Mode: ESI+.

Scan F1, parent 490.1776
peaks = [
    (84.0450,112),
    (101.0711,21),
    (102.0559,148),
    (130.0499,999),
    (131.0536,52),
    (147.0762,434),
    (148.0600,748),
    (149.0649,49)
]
Probably not a sample metabolite as such: magnesium adduct ion, MgC17H30N4O11+. RT 0.3 min.

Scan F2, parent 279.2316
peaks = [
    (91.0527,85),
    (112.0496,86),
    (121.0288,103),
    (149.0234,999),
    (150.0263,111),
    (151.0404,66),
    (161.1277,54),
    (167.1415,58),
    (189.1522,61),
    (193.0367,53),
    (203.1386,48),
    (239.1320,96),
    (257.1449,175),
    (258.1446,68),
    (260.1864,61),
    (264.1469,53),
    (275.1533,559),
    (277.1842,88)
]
Tentative composition C18H31O2+. This scan alone may not settle the call. Much of the strong signal is not assigned to this ion. RT 7.0 min.

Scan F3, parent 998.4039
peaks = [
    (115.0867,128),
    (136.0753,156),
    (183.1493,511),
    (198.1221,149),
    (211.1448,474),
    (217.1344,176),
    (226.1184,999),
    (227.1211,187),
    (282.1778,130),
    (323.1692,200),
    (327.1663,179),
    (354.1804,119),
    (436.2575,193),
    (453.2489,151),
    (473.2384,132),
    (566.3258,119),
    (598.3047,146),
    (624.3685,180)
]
Low-mass fragments fit 115.0867 C5H11N2O+. No formula scored well. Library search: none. RT 5.0 min.

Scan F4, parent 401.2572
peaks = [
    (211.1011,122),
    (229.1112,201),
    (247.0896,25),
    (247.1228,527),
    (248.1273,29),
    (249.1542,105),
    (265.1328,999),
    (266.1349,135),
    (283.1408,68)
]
Tentative formulas, best first: C19H37N4O3S+ 0.11. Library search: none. RT 6.1 min.

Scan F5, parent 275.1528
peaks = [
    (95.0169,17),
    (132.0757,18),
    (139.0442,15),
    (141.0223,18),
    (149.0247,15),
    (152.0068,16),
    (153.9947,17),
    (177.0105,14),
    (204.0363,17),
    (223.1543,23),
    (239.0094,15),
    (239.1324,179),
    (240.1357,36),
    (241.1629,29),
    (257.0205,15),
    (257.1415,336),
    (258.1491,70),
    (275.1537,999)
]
Mass differences fit H2O to 257.1415, 2 H2O to 239.1324. No formula scored well. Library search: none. RT 7.0 min.

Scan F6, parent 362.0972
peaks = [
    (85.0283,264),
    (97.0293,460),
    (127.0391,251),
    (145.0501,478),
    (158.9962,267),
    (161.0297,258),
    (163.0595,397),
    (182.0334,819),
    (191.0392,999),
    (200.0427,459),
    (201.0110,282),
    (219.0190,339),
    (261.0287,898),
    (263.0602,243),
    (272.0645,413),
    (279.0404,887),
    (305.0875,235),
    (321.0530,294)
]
Mass differences fit C6H12O6 to 182.0334. Low-mass fragments fit 127.0391 C6H7O3+, 85.0283 C4H5O2+. No formula scored well. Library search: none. RT 0.4 min.

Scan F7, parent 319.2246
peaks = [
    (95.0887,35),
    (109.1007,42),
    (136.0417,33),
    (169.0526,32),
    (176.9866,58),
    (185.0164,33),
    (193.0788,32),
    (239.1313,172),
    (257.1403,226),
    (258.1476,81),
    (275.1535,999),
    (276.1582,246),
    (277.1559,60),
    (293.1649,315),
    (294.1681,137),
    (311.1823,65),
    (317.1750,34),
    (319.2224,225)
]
The ion is C18H32NaO3+. Another ion of the same compound would help confirm this. Much of the strong signal is not assigned to this ion. RT 7.0 min.

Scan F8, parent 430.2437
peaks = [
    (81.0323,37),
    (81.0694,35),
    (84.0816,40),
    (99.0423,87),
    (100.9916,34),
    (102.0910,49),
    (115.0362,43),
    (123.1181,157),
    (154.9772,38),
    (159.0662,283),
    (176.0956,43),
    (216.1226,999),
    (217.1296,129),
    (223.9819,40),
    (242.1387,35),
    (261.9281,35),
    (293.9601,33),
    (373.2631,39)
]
Tentative composition C21H36NO8+. This scan alone may not settle the call. RT 3.4 min.

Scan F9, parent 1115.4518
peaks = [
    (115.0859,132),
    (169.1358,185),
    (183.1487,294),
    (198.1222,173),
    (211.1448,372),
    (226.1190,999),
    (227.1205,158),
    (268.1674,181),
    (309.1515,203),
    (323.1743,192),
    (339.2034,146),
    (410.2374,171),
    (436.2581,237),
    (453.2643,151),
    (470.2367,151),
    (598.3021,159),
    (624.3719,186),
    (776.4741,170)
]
Low-mass fragments fit 115.0859 C5H11N2O+. No formula scored well. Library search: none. RT 5.1 min.

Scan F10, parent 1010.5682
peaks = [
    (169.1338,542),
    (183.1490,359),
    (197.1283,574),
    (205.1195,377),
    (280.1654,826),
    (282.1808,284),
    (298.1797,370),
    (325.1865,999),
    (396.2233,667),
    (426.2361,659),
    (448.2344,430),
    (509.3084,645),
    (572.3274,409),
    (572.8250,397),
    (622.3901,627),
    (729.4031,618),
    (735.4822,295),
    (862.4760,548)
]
Low-mass fragments fit 169.1338 C9H17N2O+. No formula scored well. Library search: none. RT 4.6 min.

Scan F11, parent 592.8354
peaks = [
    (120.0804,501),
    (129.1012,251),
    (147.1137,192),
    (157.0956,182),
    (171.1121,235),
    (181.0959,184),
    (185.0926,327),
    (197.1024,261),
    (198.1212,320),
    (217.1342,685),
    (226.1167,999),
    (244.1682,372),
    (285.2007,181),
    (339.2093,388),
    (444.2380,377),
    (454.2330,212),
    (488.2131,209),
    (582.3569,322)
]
Low-mass fragments fit 120.0804 C8H10N+. No formula scored well. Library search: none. RT 4.0 min.

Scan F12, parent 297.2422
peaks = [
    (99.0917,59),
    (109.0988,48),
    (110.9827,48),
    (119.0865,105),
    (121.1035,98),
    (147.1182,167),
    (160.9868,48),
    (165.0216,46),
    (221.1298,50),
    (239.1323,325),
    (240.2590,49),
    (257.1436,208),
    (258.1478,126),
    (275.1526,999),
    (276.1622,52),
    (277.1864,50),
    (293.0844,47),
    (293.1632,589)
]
The ion is C18H33O3+. This scan alone may not settle the call. Much of the strong signal is not assigned to this ion. RT 7.0 min.

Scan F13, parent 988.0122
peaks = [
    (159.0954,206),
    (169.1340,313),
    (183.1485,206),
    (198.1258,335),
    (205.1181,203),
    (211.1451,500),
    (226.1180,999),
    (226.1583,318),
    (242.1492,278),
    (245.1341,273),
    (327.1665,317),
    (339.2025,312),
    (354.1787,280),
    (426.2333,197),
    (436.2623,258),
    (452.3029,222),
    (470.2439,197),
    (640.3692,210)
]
Low-mass fragments fit 169.1340 C9H17N2O+. No formula scored well. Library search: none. RT 5.3 min.

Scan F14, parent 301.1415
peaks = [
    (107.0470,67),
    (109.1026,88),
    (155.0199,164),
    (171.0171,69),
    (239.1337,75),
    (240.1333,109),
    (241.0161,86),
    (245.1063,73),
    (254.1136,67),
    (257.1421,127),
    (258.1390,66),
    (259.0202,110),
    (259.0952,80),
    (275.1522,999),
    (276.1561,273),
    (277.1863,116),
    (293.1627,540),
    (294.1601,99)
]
The ion is C16H22NaO4+. Another ion of the same compound would help confirm this. Much of the strong signal is not assigned to this ion. RT 6.9 min.

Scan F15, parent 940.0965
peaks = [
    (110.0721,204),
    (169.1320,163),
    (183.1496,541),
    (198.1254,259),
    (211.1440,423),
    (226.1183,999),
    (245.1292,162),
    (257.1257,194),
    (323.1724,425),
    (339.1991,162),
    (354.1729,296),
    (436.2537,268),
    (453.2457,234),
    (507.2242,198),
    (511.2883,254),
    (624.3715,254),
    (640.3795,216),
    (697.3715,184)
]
No formula scored well. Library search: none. RT 5.1 min.

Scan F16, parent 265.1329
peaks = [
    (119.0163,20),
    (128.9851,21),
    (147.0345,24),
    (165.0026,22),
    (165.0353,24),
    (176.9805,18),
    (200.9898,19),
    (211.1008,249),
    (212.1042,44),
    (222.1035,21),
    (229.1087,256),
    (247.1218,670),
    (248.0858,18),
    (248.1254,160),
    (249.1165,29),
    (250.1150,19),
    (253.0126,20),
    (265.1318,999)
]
Mass differences fit H2O to 247.1218. Tentative composition C17H17N2O+. This scan alone may not settle the call. RT 6.1 min.

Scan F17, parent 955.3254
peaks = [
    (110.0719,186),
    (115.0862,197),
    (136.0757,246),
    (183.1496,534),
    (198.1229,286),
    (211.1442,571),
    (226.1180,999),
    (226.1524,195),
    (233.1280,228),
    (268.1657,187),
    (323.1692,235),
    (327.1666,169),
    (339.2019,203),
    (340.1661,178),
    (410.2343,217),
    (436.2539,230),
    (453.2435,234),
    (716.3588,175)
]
Low-mass fragments fit 136.0757 C8H10NO+, 115.0862 C5H11N2O+. No formula scored well. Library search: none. RT 5.0 min.

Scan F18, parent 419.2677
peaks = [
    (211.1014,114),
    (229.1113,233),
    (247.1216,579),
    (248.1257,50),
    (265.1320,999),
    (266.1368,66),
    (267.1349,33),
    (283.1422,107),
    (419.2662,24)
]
Tentative formulas, best first: C19H39N4O4S+ 0.10. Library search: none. RT 6.1 min.

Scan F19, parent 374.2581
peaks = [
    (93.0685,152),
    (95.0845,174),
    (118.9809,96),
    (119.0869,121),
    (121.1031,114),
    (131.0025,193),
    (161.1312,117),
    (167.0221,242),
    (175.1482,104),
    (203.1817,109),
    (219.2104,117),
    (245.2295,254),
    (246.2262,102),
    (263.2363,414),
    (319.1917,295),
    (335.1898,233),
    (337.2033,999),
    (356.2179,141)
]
No formula scored well. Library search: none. RT 7.7 min.

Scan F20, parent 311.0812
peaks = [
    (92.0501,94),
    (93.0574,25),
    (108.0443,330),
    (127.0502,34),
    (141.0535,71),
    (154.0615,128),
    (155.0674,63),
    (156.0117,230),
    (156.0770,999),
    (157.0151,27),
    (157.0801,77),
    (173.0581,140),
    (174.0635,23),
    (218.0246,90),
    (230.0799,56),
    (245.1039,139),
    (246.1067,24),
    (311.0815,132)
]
[M+H]+ of C12H14N4O4S, probably Sulfadimethoxine, COc1cc(NS(=O)(=O)c2ccc(N)cc2)nc(OC)n1. RT 3.9 min.
Structure candidates for C12H14N4O4S [M+H]+, most likely first: Sulfadimethoxine, COc1cc(NS(=O)(=O)c2ccc(N)cc2)nc(OC)n1 78% | sulphamoprine, COc1cc(OC)nc(NS(=O)(=O)c2ccc(N)cc2)n1 9% | Sulfadoxine, COc1ncnc(NS(=O)(=O)c2ccc(N)cc2)c1OC 5% | none of these 8%

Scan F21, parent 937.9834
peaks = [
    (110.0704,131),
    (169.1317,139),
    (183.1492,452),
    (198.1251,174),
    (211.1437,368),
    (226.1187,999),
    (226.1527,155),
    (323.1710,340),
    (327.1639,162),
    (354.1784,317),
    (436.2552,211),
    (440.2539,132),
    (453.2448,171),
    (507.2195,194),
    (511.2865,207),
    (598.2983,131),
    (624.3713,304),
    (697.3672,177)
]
Low-mass fragments fit 110.0704 C5H8N3+. No formula scored well. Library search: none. RT 5.0 min.

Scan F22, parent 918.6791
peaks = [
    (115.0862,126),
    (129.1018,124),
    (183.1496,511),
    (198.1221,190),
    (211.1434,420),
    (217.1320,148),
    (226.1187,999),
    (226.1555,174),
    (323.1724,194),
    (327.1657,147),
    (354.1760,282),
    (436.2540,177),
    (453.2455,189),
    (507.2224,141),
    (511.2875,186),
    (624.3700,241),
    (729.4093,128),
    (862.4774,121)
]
Low-mass fragments fit 115.0862 C5H11N2O+. No formula scored well. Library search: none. RT 5.0 min.

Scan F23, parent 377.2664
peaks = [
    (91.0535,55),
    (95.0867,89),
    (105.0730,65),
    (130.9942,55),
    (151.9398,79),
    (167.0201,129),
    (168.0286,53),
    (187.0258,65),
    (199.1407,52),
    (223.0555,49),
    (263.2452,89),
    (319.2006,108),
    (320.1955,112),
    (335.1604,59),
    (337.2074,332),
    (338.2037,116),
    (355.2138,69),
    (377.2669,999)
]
Tentative composition C21H38NaO4+. Another ion of the same compound would help confirm this. RT 7.6 min.

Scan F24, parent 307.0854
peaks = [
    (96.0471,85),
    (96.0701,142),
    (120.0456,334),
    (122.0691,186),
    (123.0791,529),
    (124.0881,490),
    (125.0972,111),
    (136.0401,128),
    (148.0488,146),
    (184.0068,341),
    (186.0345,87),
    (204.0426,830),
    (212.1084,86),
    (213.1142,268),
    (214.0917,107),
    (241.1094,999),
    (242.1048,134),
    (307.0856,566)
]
[M+H]+ of C13H14N4O3S; best candidate, uncertain: Cc1cc(C)nc(NS(=O)(=O)c2ccc(NC=O)cc2)n1. RT 2.6 min.
Structure candidates for C13H14N4O3S [M+H]+, most likely first: Cc1cc(C)nc(NS(=O)(=O)c2ccc(NC=O)cc2)n1 69% | none of these 31%

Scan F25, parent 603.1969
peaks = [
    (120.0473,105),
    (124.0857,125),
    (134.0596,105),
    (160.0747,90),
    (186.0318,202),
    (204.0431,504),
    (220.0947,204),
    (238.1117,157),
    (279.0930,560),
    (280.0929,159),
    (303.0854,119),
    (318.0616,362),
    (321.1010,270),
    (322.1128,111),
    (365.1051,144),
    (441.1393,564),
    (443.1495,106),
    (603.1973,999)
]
Mass differences fit C12H20O10 to 279.0930. Tentatively Cc1cc(C)nc(NS(=O)(=O)c2ccc(NC3OC(CO)C(OC4OC(CO)C(O)C(O)C4O)C(O)C3O)cc2)n1 or a related isomer (C24H34N4O12S, [M+H]+). Likely class: Benzene and substituted derivatives. This scan alone may not settle the call. RT 0.9 min.
Structure candidates for C24H34N4O12S [M+H]+, most likely first: Cc1cc(C)nc(NS(=O)(=O)c2ccc(NC3OC(CO)C(OC4OC(CO)C(O)C(O)C4O)C(O)C3O)cc2)n1 55% | none of these 45%

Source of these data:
Organism or sample type: Homo sapiens
Mass spectrometer: maXis
Material: breast milk
Method: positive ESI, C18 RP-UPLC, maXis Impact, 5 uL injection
Extract: methanol-water (4:1)
Clinical group: healthy
Tags: breast milk, GNPS, SEED CMI
